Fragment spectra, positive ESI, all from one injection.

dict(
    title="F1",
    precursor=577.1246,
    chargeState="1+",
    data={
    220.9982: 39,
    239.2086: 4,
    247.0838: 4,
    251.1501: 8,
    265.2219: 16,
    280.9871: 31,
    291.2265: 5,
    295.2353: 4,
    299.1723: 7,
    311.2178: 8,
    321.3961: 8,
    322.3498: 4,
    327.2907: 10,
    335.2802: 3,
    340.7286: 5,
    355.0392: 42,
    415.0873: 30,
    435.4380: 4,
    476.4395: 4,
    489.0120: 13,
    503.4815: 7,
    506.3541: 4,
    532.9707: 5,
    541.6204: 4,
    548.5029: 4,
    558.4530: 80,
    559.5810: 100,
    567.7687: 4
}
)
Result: Reads as siloxane background ion. This scan alone may not settle the call. tR 21.0 min.

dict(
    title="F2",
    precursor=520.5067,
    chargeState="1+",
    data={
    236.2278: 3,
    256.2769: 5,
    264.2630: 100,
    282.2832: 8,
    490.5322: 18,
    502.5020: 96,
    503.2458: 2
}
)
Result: Ion formula probably C34H66NO2+. This scan alone may not settle the call. Some main peaks are unassigned, so the spectrum may be mixed. tR 21.2 min.

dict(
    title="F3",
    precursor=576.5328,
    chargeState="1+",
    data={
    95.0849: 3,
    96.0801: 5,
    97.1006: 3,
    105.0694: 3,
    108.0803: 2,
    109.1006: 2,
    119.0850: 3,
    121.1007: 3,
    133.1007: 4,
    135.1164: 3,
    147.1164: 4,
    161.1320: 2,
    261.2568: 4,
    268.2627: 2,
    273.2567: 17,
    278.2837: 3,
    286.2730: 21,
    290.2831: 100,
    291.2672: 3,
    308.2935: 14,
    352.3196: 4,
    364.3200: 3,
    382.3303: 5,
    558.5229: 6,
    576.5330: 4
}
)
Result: Likely the lipid Cer 37:3;O2 (C37H69NO3, [M+H]+). tR 21.3 min.
Peak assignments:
- 576.5330 C37H70NO3+ precursor
- 558.5229 C37H68NO2+
- 382.3303 C23H44NO3+
- 352.3196 C22H42NO2+
- 308.2935 C20H38NO+
- 290.2831 C20H36N+
- 286.2730 C17H36NO2+
- 273.2567 C20H33+
- 147.1164 C11H15+
- 133.1007 C10H13+
- 96.0801 C6H10N+

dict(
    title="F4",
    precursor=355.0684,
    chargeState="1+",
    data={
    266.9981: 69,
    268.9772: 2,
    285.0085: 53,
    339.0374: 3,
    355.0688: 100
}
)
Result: Reads as siloxane background ion. tR 21.0 min.

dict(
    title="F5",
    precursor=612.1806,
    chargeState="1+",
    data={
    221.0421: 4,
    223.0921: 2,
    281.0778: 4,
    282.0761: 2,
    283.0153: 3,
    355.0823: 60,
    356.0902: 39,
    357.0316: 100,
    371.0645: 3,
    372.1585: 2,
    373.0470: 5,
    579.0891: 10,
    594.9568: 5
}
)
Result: Reads as siloxane background ion. This scan alone may not settle the call. tR 20.8 min.

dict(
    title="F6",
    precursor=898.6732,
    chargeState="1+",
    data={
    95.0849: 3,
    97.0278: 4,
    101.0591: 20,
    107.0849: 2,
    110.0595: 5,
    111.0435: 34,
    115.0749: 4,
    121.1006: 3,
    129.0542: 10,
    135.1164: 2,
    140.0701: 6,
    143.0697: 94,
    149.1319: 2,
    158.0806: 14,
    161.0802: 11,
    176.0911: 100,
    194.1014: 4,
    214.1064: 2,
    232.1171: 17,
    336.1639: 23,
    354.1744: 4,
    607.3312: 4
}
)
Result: Small ions: 158.0806 C7H12NO3+, 143.0697 C7H11O3+, 140.0701 C7H10NO2+, 129.0542 C6H9O3+, 111.0435 C6H7O2+. tR 20.6 min.

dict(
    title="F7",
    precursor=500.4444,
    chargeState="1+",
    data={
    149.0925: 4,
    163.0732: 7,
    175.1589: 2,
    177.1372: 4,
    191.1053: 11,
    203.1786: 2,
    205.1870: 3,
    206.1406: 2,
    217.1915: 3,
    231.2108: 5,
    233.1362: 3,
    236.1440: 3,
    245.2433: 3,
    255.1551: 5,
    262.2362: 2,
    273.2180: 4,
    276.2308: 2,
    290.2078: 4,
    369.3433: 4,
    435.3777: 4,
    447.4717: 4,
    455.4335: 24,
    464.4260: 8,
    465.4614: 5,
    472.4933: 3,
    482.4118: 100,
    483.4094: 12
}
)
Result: Ion formula probably C33H58NO2+. tR 20.6 min.
Peak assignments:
- 482.4118 C33H54O2+•
- 231.2108 C17H27+
- 191.1053 C12H15O2+

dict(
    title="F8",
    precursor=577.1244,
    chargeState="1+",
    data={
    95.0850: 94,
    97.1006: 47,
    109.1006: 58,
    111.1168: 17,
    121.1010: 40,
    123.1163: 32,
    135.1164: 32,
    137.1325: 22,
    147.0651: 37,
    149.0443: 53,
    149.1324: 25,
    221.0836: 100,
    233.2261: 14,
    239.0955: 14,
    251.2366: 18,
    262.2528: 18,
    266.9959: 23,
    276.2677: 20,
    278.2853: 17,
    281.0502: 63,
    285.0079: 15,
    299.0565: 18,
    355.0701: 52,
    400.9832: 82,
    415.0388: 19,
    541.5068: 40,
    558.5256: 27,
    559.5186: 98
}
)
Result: Small ions: 149.1324 C11H17+, 137.1325 C10H17+, 135.1164 C10H15+, 123.1163 C9H15+, 121.1010 C9H13+, 111.1168 C8H15+, 109.1006 C8H13+, 97.1006 C7H13+, 95.0850 C7H11+. tR 20.8 min.

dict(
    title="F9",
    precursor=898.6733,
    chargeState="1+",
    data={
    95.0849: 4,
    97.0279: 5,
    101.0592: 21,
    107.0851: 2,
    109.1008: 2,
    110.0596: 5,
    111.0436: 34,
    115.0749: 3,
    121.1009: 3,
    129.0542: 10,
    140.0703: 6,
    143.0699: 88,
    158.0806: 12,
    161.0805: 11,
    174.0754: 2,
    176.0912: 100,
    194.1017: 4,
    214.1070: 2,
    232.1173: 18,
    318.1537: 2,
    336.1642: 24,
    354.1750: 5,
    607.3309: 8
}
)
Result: Small ions: 158.0806 C7H12NO3+, 143.0699 C7H11O3+, 140.0703 C7H10NO2+, 129.0542 C6H9O3+, 111.0436 C6H7O2+, 110.0596 C6H8NO+, 101.0592 C5H9O2+. tR 20.7 min.

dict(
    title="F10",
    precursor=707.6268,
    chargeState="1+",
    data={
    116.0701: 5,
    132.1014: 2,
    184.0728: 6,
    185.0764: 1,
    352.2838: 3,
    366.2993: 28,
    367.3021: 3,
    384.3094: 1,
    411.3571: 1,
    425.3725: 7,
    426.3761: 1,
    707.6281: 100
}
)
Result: Ranked ion formulas (unconfirmed): C43H83N2O5+, score 0.75. Assuming C43H83N2O5+: main product ions: 425.3725 C25H49N2O3+, 384.3094 C22H42NO4+, 366.2993 C22H40NO3+, 352.2838 C21H38NO3+, 132.1014 C6H14NO2+, 116.0701 C5H10NO2+. tR 20.6 min.

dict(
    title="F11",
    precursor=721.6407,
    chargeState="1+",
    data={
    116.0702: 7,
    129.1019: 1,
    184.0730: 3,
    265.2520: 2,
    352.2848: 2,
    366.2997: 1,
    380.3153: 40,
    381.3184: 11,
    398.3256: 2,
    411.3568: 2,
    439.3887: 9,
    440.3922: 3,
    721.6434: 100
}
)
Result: Ranked ion formulas (unconfirmed): C44H85N2O5+, score 0.17. Small ions: 116.0702 C5H10NO2+. tR 21.2 min.

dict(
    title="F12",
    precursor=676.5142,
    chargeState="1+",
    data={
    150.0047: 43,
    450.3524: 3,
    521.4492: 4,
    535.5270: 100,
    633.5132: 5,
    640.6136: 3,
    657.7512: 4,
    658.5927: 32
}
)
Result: Reads as inorganic or metal-containing ion. This scan alone may not settle the call. tR 20.6 min.

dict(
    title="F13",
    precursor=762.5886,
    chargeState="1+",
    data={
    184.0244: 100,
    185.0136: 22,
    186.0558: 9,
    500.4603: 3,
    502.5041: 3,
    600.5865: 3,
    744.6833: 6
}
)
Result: Ion formula probably C42H83NO8P+. What was isolated is the M+2 isotope of that ion. tR 21.1 min.

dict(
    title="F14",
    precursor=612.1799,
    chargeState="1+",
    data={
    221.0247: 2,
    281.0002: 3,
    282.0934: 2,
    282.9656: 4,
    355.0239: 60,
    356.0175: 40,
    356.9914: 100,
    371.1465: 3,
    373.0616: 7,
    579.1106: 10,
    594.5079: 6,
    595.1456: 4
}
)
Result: Reads as siloxane background ion. This scan alone may not settle the call. tR 21.1 min.

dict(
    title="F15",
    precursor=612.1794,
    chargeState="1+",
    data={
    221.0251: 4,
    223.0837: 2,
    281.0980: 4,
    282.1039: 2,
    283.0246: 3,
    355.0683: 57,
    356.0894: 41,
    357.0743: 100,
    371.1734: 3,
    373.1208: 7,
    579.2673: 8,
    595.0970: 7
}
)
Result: Reads as siloxane background ion. This scan alone may not settle the call. tR 21.0 min.

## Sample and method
Source given for the study: soil microbial community
Acquired on: LTQ Orbitrap Velos Pro
Material: arid grassland soil
Method: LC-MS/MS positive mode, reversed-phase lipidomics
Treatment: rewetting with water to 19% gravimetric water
Time: 90 min after wet-up
Data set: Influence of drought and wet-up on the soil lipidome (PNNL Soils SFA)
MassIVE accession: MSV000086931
